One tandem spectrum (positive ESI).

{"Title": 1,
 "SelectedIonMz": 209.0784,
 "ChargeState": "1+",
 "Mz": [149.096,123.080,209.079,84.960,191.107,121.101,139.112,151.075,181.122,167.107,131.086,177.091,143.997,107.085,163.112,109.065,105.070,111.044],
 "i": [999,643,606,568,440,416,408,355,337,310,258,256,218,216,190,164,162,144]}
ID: The ion is C9H14NaO4+. Another ion of the same compound would help confirm this. Some main peaks are unassigned, so the spectrum may be mixed. Retention 345 s.

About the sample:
Mass spectrometer: Q Exactive
Study design: Ocean dissolved organic matter (DOM) from a coastal pier was extracted on PPL sorbent at different sample pH values to optimize extraction. Duplicate extractions at pH 3 to 6 are compared, with blanks included.
Run type: blank
Project: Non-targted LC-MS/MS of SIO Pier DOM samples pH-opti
